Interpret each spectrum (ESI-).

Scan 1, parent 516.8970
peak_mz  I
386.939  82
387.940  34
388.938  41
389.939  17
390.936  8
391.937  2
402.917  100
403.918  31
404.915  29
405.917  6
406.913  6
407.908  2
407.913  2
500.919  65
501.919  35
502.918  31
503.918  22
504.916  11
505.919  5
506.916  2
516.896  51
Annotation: Likely inorganic or metal-containing ion. (p = 0.65).

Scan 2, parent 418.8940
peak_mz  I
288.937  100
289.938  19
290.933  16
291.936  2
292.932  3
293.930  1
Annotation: Likely inorganic or metal-containing ion. (p = 0.80).

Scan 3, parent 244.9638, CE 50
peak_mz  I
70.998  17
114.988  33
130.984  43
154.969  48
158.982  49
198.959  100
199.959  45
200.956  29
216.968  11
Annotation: Likely inorganic or metal-containing ion. (p = 0.65).

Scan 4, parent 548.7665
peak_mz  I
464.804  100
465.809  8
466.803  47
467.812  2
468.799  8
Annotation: Likely inorganic or metal-containing ion. (p = 0.65).

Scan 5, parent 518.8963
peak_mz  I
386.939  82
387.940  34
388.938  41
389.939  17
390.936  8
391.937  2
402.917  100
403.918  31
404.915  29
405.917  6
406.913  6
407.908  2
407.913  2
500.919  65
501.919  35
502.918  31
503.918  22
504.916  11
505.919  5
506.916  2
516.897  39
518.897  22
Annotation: Likely inorganic or metal-containing ion. (p = 0.65).

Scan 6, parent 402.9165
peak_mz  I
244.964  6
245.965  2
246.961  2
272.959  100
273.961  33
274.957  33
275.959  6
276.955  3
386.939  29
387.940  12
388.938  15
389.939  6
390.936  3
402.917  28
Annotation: Likely inorganic or metal-containing ion. (p = 0.65).

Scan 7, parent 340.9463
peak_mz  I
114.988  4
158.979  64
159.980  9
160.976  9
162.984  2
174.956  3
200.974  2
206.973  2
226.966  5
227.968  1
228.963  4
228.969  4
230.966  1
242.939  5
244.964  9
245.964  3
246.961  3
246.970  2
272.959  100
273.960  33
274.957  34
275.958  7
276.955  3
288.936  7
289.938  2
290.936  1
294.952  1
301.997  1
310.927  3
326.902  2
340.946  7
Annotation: Likely inorganic or metal-containing ion. (p = 0.65).

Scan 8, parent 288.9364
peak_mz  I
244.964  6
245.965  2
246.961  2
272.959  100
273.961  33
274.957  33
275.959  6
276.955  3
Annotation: Likely inorganic or metal-containing ion. (p = 0.65).
